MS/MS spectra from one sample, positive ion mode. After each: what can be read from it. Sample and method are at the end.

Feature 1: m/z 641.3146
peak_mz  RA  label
81.071  357  C6H9+
89.060  288  C4H9O2+
95.086  340  C7H11+
97.102  404  C7H13+
99.046  313
107.086  416  C8H11+
109.101  316  C8H13+
123.081  313  C8H11O+
125.096  824  C8H13O+
189.114  435
211.097  326  C11H15O4+
227.127  999
453.247  518
569.258  272
Call: Tentative composition C30H50NaO13+. Another ion of the same compound would help confirm this. Confidence 0.70. It comes off at 4.6 min.

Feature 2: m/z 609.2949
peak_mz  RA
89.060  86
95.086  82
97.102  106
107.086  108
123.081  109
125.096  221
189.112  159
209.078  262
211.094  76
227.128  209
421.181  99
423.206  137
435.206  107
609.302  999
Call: Small ions: 125.096 C8H13O+, 123.081 C8H11O+, 107.086 C8H11+, 97.102 C7H13+, 95.086 C7H11+, 89.060 C4H9O2+. Commonly read as 89.060 (polyethylene glycol unit), though other structures fit. No formula scored well. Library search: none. It comes off at 4.6 min.

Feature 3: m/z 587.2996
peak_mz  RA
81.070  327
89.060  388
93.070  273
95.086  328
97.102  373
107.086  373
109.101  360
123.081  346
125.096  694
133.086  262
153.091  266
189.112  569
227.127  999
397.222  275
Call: Small ions: 125.096 C8H13O+, 123.081 C8H11O+, 109.101 C8H13+, 107.086 C8H11+, 97.102 C7H13+, 95.086 C7H11+, 93.070 C7H9+, 89.060 C4H9O2+, 81.070 C6H9+. Commonly read as 89.060 (polyethylene glycol unit), though other structures fit. No formula scored well. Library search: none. It comes off at 4.7 min.

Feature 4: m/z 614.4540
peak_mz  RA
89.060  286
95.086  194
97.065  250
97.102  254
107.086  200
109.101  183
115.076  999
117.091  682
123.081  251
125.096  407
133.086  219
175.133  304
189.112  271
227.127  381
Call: Small ions: 125.096 C8H13O+, 123.081 C8H11O+, 117.091 C6H13O2+, 115.076 C6H11O2+, 109.101 C8H13+, 107.086 C8H11+, 97.102 C7H13+, 97.065 C6H9O+, 95.086 C7H11+, 89.060 C4H9O2+. Commonly read as 89.060 (polyethylene glycol unit), though other structures fit. No formula scored well. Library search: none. It comes off at 4.7 min.

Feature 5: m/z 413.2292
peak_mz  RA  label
83.086  261  C6H11+
89.060  93  C4H9O2+
98.985  391  H4O4P+
101.096  364  C6H13O+
115.076  120  C6H11O2+
119.086  173  C9H11+
125.000  195  C2H6O4P+
143.010  489  C2H8O5P+
199.073  335  C6H16O5P+
243.099  999  C8H20O6P+ (loss of C10H18O2)
244.102  108
299.161  122  C12H28O6P+ (loss of C6H10O2)
343.188  434  C14H32O7P+ (loss of C4H6O)
344.191  84
Call: Likely formula C18H37O8P ([M+H]+, ion C18H38O8P+). Class: Organic phosphoric acids and derivatives. Confidence 0.87. It comes off at 4.7 min.
Ranked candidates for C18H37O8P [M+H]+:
  0.07 bis(2-butoxyethyl) 2-(4-oxobutoxy)ethyl phosphate, CCCCOCCOP(=O)(OCCOCCCC)OCCOCCCC=O
  0.07 CCCCOCCOP(=O)(OCCOCCCC)OCCOCCC(C)=O (in silico)
  0.86 other

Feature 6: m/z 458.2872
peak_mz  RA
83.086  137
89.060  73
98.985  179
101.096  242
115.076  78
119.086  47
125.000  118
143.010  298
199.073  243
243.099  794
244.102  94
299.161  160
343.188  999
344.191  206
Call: Small ions: 115.076 C6H11O2+, 101.096 C6H13O+, 89.060 C4H9O2+, 83.086 C6H11+. Formula candidates: C20H45NO8P+, score 0.13. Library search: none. It comes off at 4.7 min.

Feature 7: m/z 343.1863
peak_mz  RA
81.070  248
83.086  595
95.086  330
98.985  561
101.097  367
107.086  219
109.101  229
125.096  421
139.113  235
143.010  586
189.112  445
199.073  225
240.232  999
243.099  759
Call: Small ions: 125.096 C8H13O+, 109.101 C8H13+, 107.086 C8H11+, 101.097 C6H13O+, 95.086 C7H11+, 83.086 C6H11+, 81.070 C6H9+. No formula scored well. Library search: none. It comes off at 4.7 min.

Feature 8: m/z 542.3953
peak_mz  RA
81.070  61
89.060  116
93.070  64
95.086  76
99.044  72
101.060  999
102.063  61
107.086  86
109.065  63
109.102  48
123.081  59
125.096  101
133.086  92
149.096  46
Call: Small ions: 125.096 C8H13O+, 123.081 C8H11O+, 109.065 C7H9O+, 107.086 C8H11+, 101.060 C5H9O2+, 99.044 C5H7O2+, 95.086 C7H11+, 93.070 C7H9+, 89.060 C4H9O2+, 81.070 C6H9+. Formula candidates: C32H52N3O4+, score 0.40. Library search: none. It comes off at 4.7 min.

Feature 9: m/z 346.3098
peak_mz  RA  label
81.070  35  C6H9+
91.055  581  C7H7+
93.070  32  C7H9+
95.086  60  C7H11+
107.086  32  C8H11+
109.101  41  C8H13+
119.086  39  C9H11+
121.101  32  C9H13+
125.096  29  C8H13O+
240.268  31  C16H34N+ (loss of C7H6O)
254.247  261  C16H32NO+ (loss of C7H8)
255.251  54
256.263  110  C16H34NO+ (loss of C7H6)
346.310  999  C23H40NO+ (precursor)
Call: Likely formula C23H40NO ([M]+, ion C23H40NO+). Class: Benzene and substituted derivatives. Confidence 0.82. It comes off at 4.7 min.
Ranked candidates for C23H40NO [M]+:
  0.25 CC(=O)CCCCCCCCCCCC[N+](C)(C)Cc1ccccc1
  0.75 other

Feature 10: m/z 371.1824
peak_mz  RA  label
81.070  892  C6H9+
83.086  817  C6H11+
89.060  273
93.070  496  C7H9+
95.086  999  C7H11+
97.065  280  C6H9O+
97.102  654  C7H13+
107.086  398  C8H11+
109.101  579  C8H13+
121.101  387  C9H13+
125.096  560  C8H13O+
133.101  307
270.279  279
299.161  331  C17H24NaO3+ (loss of C3H4O2)
Call: Tentative composition C20H28NaO5+. Confidence 0.59. It comes off at 4.7 min.

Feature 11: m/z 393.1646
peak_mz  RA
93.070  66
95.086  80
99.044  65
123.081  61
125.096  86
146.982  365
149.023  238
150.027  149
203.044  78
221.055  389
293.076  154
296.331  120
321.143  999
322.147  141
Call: Small ions: 125.096 C8H13O+, 123.081 C8H11O+, 99.044 C5H7O2+, 95.086 C7H11+, 93.070 C7H9+. Formula candidates: C15H31NaO8P+, score 0.22. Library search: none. It comes off at 4.7 min.

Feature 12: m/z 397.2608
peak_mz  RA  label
89.060  55
97.102  40
106.065  999  C7H8N+
107.069  84
109.101  61  C8H13+
125.096  58  C8H13O+
132.044  245  C8H6NO+
189.112  38
205.134  43  C12H17N2O+ (loss of C11H16N2O)
225.102  56  C14H13N2O+ (loss of C9H20N2O)
298.191  579  C18H24N3O+ (loss of C5H9NO)
299.194  154
324.170  273  C19H22N3O2+ (loss of C4H11N)
325.173  68
Call: Likely formula C23H32N4O2 ([M+H]+, ion C23H33N4O2+). Class: Benzene and substituted derivatives. Confidence 0.78. It comes off at 4.8 min.
Ranked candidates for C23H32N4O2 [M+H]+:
  0.43 CCCCNC(=O)Nc1ccc(Cc2ccc(NC(=O)NCCCC)cc2)cc1
  0.05 CC(C)CNC(=O)Nc1ccc(Cc2ccc(NC(=O)NCC(C)C)cc2)cc1
  0.52 other

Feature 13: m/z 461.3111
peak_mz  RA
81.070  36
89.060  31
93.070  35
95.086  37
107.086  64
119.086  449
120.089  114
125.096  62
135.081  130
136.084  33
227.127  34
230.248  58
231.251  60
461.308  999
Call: Small ions: 135.081 C9H11O+, 125.096 C8H13O+, 119.086 C9H11+, 107.086 C8H11+, 95.086 C7H11+, 93.070 C7H9+, 89.060 C4H9O2+, 81.070 C6H9+. No formula scored well. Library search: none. It comes off at 4.9 min.

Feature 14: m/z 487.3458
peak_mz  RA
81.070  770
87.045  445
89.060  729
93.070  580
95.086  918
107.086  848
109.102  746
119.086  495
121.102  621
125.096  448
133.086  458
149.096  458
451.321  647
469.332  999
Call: Small ions: 149.096 C10H13O+, 125.096 C8H13O+, 121.102 C9H13+, 119.086 C9H11+, 109.102 C8H13+, 107.086 C8H11+, 95.086 C7H11+, 93.070 C7H9+, 89.060 C4H9O2+, 87.045 C4H7O2+, 81.070 C6H9+. Commonly read as 89.060 (polyethylene glycol unit), though other structures fit. No formula scored well. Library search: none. It comes off at 4.9 min.

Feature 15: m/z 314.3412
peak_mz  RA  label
81.070  40  C6H9+
83.086  52  C6H11+
93.070  17
95.086  39  C7H11+
97.102  30  C7H13+
107.086  16
109.102  21  C8H13+
111.117  39  C8H15+
121.101  19
158.190  82  C10H24N+ (loss of C10H20O)
186.222  196  C12H28N+ (loss of C8H16O)
187.225  28
279.232  41
314.341  999  C20H44NO+ (precursor)
Call: Tentative composition C20H44NO+. Confidence 0.82. It comes off at 4.9 min.

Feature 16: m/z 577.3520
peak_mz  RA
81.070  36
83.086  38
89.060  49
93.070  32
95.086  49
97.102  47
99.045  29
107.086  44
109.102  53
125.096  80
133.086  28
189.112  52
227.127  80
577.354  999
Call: Small ions: 125.096 C8H13O+, 109.102 C8H13+, 107.086 C8H11+, 99.045 C5H7O2+, 97.102 C7H13+, 95.086 C7H11+, 93.070 C7H9+, 89.060 C4H9O2+, 83.086 C6H11+, 81.070 C6H9+. Commonly read as 89.060 (polyethylene glycol unit), though other structures fit. No formula scored well. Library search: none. It comes off at 4.9 min.

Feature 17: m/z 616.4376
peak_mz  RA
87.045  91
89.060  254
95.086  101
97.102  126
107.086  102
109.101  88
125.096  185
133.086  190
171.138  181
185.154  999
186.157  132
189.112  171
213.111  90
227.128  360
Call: Small ions: 171.138 C10H19O2+, 125.096 C8H13O+, 109.101 C8H13+, 107.086 C8H11+, 97.102 C7H13+, 95.086 C7H11+, 89.060 C4H9O2+, 87.045 C4H7O2+. Commonly read as 89.060 (polyethylene glycol unit), though other structures fit. No formula scored well. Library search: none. It comes off at 4.9 min.

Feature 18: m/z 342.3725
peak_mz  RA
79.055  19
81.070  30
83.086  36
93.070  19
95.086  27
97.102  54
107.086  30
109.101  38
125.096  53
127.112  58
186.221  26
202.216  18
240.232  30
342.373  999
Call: Tentative composition C22H48NO+. It comes off at 5.0 min.

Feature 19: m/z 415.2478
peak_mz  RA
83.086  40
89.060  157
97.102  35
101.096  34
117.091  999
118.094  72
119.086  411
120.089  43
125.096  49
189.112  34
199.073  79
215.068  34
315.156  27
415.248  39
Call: Small ions: 119.086 C9H11+, 117.091 C6H13O2+, 89.060 C4H9O2+. Commonly read as 89.060 (polyethylene glycol unit), though other structures fit. No formula scored well. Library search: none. It comes off at 5.0 min.

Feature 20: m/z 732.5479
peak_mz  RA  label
85.102  121  C6H13+
87.045  133  C4H7O2+
89.060  694  C4H9O2+
99.081  64  C6H11O+
115.076  151  C6H11O2+
117.091  999  C6H13O2+
125.096  92  C8H13O+
133.086  388
175.133  405  C9H19O3+
177.112  136  C8H17O4+
189.112  72  C9H17O4+
227.127  102  C12H19O4+
233.174  139  C12H25O4+
447.347  70
Call: Tentatively PPG (12), CC(O)COC(C)COC(C)COC(C)COC(C)COC(C)COC(C)COC(C)COC(C)COC(C)COC(C)COC(C)CO (C36H74O13, [M+NH4]+). Class: Organooxygen compounds. Confidence 0.68. It comes off at 5.0 min.
Ranked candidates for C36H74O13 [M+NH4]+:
  0.68 PPG (12), CC(O)COC(C)COC(C)COC(C)COC(C)COC(C)COC(C)COC(C)COC(C)COC(C)COC(C)COC(C)CO
  0.05 OCCCOCCCOCCCOCCCOCCCOCCCOCCCOCCCOCCCOCCCOCCCOCCCO
  0.27 other

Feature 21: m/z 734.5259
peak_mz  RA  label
85.102  104  C6H13+
87.045  85  C4H7O2+
89.060  594  C4H9O2+
111.044  160  C6H7O2+
133.086  344
155.070  523  C8H11O3+
173.081  999  C8H13O4+
174.084  91
177.112  95  C8H17O4+
227.128  116  C12H19O4+
345.154  222  C16H25O8+
373.185  89  C18H29O8+
717.332  253
718.335  135
Call: Likely formula C35H72O14 ([M+NH4]+, ion C35H76NO14+). Class: Organooxygen compounds. This scan alone may not settle the call. Confidence 0.86. It comes off at 5.1 min.
Ranked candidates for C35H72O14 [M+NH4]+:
  0.39 CCCCCCCCCOCCOCCOCCOCCOCCOCCOCCOCCOCCOCCOCCOCCOCCO
  0.61 other

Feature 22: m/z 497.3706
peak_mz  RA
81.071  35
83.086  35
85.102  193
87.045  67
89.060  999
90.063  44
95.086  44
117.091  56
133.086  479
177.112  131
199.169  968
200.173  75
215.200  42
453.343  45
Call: Small ions: 117.091 C6H13O2+, 89.060 C4H9O2+, 87.045 C4H7O2+, 85.102 C6H13+. Commonly read as 89.060 (polyethylene glycol unit), though other structures fit. Formula candidates: C24H54N2O6P+, score 0.08. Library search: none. It comes off at 5.1 min.

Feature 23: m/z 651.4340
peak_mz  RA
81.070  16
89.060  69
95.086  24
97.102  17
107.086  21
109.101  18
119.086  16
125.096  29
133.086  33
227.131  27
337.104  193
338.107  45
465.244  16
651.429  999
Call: Small ions: 125.096 C8H13O+, 119.086 C9H11+, 109.101 C8H13+, 107.086 C8H11+, 97.102 C7H13+, 95.086 C7H11+, 89.060 C4H9O2+, 81.070 C6H9+. Commonly read as 89.060 (polyethylene glycol unit), though other structures fit. No formula scored well. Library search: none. It comes off at 5.1 min.

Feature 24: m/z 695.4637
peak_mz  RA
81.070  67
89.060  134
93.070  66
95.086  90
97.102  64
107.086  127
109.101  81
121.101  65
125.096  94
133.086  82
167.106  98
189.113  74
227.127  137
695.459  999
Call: Formula candidates: C39H68O8P+, score 0.80. Top candidate: [M+H]+ of C39H67O8P. Assuming C39H68O8P+: assigned ions: 227.127 C12H19O4+, 167.106 C10H15O2+, 125.096 C8H13O+, 121.101 C9H13+, 109.101 C8H13+, 107.086 C8H11+, 97.102 C7H13+, 95.086 C7H11+, 93.070 C7H9+, 81.070 C6H9+. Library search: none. It comes off at 5.1 min.

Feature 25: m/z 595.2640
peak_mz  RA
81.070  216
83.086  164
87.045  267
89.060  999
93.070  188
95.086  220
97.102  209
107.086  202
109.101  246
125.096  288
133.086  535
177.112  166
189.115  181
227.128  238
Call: Small ions: 125.096 C8H13O+, 109.101 C8H13+, 107.086 C8H11+, 97.102 C7H13+, 95.086 C7H11+, 93.070 C7H9+, 89.060 C4H9O2+, 87.045 C4H7O2+, 83.086 C6H11+, 81.070 C6H9+. Commonly read as 89.060 (polyethylene glycol unit), though other structures fit. Formula candidates: C32H39N2O9+, score 0.19. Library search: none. It comes off at 5.1 min.

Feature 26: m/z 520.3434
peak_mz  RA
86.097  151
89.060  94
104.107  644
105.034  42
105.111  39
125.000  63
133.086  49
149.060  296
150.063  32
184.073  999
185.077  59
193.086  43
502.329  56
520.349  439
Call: Small ions: 104.107 C5H14NO+, 89.060 C4H9O2+, 86.097 C5H12N+. Commonly read as 104.107 (choline), though other structures fit. No formula scored well. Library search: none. It comes off at 5.1 min.

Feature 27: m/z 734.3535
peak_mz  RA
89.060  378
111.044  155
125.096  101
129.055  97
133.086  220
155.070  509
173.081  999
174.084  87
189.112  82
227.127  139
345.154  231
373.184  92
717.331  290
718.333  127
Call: Small ions: 155.070 C8H11O3+, 129.055 C6H9O3+, 125.096 C8H13O+, 111.044 C6H7O2+, 89.060 C4H9O2+. Commonly read as 89.060 (polyethylene glycol unit), though other structures fit. Formula candidates: C41H52NO11+, score 0.44. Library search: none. It comes off at 5.1 min.

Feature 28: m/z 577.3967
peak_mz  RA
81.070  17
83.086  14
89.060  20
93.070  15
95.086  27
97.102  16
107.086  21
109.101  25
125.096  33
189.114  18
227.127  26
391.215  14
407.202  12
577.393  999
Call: Small ions: 125.096 C8H13O+, 109.101 C8H13+, 107.086 C8H11+, 97.102 C7H13+, 95.086 C7H11+, 93.070 C7H9+, 89.060 C4H9O2+, 83.086 C6H11+, 81.070 C6H9+. Commonly read as 89.060 (polyethylene glycol unit), though other structures fit. No formula scored well. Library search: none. It comes off at 5.2 min.

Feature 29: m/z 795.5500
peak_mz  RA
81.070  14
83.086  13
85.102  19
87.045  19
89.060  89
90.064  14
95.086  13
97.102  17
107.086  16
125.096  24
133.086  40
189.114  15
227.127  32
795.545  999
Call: Small ions: 125.096 C8H13O+, 107.086 C8H11+, 97.102 C7H13+, 95.086 C7H11+, 89.060 C4H9O2+, 87.045 C4H7O2+, 85.102 C6H13+, 83.086 C6H11+, 81.070 C6H9+. Commonly read as 89.060 (polyethylene glycol unit), though other structures fit. No formula scored well. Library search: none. It comes off at 5.2 min.

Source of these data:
Organism: Homo sapiens
MS platform: Q Exactive
Preparation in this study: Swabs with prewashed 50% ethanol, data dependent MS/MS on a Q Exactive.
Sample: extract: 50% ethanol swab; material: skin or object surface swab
Project: MS Group 4 Person 4.1 through 4.4
Accession: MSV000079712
